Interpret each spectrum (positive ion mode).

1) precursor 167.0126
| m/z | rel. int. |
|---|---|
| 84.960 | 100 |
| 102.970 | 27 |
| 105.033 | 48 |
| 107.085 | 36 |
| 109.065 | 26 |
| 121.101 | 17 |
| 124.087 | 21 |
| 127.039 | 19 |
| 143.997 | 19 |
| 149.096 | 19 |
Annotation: Reads as calcium adduct ion (CaC5H7N2O2+). This scan alone may not settle the call. RT = 365 s

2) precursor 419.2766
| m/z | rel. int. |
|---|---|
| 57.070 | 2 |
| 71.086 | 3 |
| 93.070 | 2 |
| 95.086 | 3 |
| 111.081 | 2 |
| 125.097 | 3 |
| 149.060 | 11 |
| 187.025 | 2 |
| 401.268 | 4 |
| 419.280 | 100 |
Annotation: Low-mass fragments fit 111.081 C7H11O+, 95.086 C7H11+, 93.070 C7H9+, 71.086 C5H11+, 57.070 C4H9+. RT = 365 s

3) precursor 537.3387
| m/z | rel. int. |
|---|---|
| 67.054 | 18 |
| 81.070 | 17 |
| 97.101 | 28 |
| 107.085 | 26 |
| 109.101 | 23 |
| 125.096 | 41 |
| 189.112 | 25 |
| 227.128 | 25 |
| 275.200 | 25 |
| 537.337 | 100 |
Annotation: Low-mass fragments fit 125.096 C8H13O+, 109.101 C8H13+, 107.085 C8H11+, 97.101 C7H13+, 81.070 C6H9+, 67.054 C5H7+. Formula candidates: C28H50NaO8+ (score 0.21, explains 96%). RT = 365 s

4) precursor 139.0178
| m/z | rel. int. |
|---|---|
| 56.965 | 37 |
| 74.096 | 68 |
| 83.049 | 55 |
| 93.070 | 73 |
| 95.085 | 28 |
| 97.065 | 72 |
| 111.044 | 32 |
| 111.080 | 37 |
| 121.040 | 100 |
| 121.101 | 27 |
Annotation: Not annotated. RT = 366 s

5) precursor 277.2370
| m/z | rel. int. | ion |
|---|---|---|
| 57.070 | 27 | C4H9+ |
| 71.086 | 48 | C5H11+ |
| 81.070 | 11 | C6H9+ |
| 85.101 | 26 | C6H13+ |
| 89.060 | 100 |  |
| 93.070 | 12 | C7H9+ |
| 107.085 | 10 | C8H11+ |
| 121.101 | 11 | C9H13+ |
| 133.086 | 19 |  |
| 151.096 | 30 | C6H15O4+ |
Annotation: Tentatively 2-[2-(2-nonoxyethoxy)ethoxy]ethanol, CCCCCCCCCOCCOCCOCCO (C15H32O4, [M+H]+). Likely class: Organooxygen compounds. RT = 366 s.
Ranked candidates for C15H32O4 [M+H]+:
  2-[2-(2-nonoxyethoxy)ethoxy]ethanol, CCCCCCCCCOCCOCCOCCO, p=0.56
  none of these, p=0.44

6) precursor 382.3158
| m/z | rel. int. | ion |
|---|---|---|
| 57.070 | 16 | C4H9+ |
| 71.086 | 37 | C5H11+ |
| 85.101 | 23 | C6H13+ |
| 89.060 | 100 | C4H9O2+ |
| 130.086 | 5 |  |
| 133.086 | 49 | C6H13O3+ |
| 177.112 | 11 | C8H17O4+ |
| 215.200 | 8 |  |
| 239.149 | 19 | C10H23O6+ |
| 365.289 | 35 | C19H41O6+ |
Annotation: [M+NH4]+ of C19H40O6; a weak lead is 3,6,9,12,15-Pentaoxatetracosan-1-ol, CCCCCCCCCOCCOCCOCCOCCOCCO or something close to it. Likely class: Organooxygen compounds. RT = 366 s.
Ranked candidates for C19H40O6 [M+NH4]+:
  3,6,9,12,15-Pentaoxatetracosan-1-ol, CCCCCCCCCOCCOCCOCCOCCOCCO, p=0.37
  CCC(C)CCCCCOCCOCCOCCOCCOCCO, p=0.07
  CCCCCCC(C)COCCOCCOCCOCCOCCO, p=0.07
  CCCC(C)CCCCOCCOCCOCCOCCOCCO, p=0.05
  CCCCCC(C)CCOCCOCCOCCOCCOCCO, p=0.05
  none of these, p=0.39

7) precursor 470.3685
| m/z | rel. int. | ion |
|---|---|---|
| 57.070 | 17 | C4H9+ |
| 71.086 | 36 | C5H11+ |
| 73.065 | 6 | C4H9O+ |
| 85.101 | 21 | C6H13+ |
| 89.060 | 100 | C4H9O2+ |
| 133.086 | 49 | C6H13O3+ |
| 177.112 | 15 | C8H17O4+ |
| 215.200 | 8 | C13H27O2+ |
| 327.201 | 7 | C14H31O8+ |
| 453.341 | 19 | C23H49O8+ |
Annotation: [M+NH4]+ of C23H48O8; a weak lead is CCCCCCCCCOCCOCCOCCOCCOCCOCCOCCO or something close to it. RT = 367 s.
Ranked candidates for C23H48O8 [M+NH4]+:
  CCCCCCCCCOCCOCCOCCOCCOCCOCCOCCO, p=0.41
  CCC(C)CCCCCOCCOCCOCCOCCOCCOCCOCCO (in silico), p=0.03
  CC(C)CCCCCCOCCOCCOCCOCCOCCOCCOCCO (in silico), p=0.03
  none of these, p=0.53

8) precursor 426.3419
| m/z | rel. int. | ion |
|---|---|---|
| 57.070 | 15 | C4H9+ |
| 71.086 | 32 | C5H11+ |
| 73.065 | 5 | C4H9O+ |
| 85.101 | 20 | C6H13+ |
| 89.060 | 100 | C4H9O2+ |
| 133.086 | 46 | C6H13O3+ |
| 177.112 | 15 | C8H17O4+ |
| 215.200 | 9 | C13H27O2+ |
| 283.175 | 13 | C12H27O7+ |
| 409.315 | 24 | C21H45O7+ |
Annotation: [M+NH4]+ of C21H44O7; a weak lead is CCCCCCCCCOCCOCCOCCOCCOCCOCCO or something close to it. Likely class: Organooxygen compounds. RT = 368 s.
Ranked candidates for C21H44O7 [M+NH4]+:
  CCCCCCCCCOCCOCCOCCOCCOCCOCCO, p=0.37
  CC(C)CCCCCCOCCOCCOCCOCCOCCOCCO (in silico), p=0.04
  none of these, p=0.59

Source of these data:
Source given for the study: built environment
Acquired on: Q Exactive
Preparation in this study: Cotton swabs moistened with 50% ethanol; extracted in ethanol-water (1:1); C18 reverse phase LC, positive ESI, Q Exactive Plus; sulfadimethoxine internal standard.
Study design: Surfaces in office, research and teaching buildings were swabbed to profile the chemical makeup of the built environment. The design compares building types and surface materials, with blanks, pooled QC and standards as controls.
Surface location: floor_by_exit
Method: C18 positive ESI Q Exactive Plus
Material: cloth surface swab
Setting: office building
Extract: 50% ethanol
Data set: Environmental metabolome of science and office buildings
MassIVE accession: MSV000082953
